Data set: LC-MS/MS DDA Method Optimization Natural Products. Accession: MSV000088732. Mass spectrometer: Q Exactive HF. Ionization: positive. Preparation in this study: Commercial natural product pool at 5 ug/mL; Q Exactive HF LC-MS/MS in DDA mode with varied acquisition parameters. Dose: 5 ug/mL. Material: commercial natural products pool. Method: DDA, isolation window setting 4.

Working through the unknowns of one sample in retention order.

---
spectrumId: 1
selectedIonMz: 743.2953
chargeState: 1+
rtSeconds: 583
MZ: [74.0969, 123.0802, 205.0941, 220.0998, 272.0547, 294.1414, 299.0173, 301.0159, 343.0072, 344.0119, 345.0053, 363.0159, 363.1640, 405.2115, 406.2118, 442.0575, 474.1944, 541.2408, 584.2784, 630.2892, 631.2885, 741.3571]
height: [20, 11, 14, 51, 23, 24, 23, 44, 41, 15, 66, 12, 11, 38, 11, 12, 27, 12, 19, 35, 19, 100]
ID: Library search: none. Formula: undetermined. Fragments with one fitting formula: 74.0969 C4H12N+.

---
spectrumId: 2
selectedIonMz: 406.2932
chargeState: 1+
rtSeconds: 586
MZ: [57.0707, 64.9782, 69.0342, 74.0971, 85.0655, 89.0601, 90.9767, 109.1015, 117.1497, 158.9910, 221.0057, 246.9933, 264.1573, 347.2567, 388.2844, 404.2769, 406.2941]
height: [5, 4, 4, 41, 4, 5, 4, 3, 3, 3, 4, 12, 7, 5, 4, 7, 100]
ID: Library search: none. Formula: undetermined. Fragments with one fitting formula: 109.1015 C8H13+, 89.0601 C4H9O2+.

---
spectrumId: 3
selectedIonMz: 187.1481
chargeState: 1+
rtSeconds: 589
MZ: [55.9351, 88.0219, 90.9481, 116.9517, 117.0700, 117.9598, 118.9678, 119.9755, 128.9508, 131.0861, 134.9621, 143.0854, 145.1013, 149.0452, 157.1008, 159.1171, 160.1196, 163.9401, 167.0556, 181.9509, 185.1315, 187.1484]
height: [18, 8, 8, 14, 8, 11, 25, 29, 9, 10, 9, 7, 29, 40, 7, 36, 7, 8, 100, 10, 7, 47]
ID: The ion is C14H19+. A better scan would help confirm this. Some main peaks are unassigned, so the spectrum may be mixed.

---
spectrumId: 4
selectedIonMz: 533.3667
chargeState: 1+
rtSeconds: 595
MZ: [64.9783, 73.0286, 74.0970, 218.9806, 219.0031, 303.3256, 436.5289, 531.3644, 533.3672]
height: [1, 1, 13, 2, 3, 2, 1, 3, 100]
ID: The ion is C26H54NaO9+. This ion alone may not settle the call.

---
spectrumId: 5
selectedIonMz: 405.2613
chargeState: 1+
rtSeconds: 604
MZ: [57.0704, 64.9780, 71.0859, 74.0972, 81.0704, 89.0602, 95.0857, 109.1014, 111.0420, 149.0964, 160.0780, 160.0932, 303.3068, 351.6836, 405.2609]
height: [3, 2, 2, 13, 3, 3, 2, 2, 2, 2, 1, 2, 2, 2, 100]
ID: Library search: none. Formula: undetermined. Fragments with one fitting formula: 89.0602 C4H9O2+, 81.0704 C6H9+, 57.0704 C4H9+.

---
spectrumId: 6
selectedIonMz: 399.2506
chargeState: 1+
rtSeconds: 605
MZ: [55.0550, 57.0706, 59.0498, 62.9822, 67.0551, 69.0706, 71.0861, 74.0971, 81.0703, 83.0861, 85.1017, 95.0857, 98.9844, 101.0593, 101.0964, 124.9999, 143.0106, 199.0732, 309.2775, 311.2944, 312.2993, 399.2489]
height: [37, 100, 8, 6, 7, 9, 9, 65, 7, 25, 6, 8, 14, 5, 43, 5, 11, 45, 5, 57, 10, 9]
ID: Tentatively Tri(butoxyethyl)phosphate, CCCCOCCOP(=O)(OCCOCCCC)OCCOCCCC or a related isomer (C18H39O7P, [M+H]+). (p = 0.51).
Possible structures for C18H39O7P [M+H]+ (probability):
- Tri(butoxyethyl)phosphate, CCCCOCCOP(=O)(OCCOCCCC)OCCOCCCC 0.40
- other 0.60

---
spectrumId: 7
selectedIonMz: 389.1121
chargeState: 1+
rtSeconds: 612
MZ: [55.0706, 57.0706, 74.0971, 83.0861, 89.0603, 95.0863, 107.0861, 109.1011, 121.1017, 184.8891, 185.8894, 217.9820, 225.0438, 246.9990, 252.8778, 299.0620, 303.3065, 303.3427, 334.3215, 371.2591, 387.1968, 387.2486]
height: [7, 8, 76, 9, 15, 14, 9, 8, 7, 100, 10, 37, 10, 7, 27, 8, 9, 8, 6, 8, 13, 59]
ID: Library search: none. Formula: undetermined. Fragments with one fitting formula: 107.0861 C8H11+, 89.0603 C4H9O2+, 83.0861 C6H11+.

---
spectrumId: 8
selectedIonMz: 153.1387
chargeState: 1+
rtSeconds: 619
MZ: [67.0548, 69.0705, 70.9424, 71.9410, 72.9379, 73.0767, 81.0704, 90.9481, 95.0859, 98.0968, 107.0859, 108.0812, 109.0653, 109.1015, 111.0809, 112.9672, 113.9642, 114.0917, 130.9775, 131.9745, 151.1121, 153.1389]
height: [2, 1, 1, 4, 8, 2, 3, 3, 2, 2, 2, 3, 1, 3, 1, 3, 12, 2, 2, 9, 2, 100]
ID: The ion is C9H17N2+. This ion alone may not settle the call.
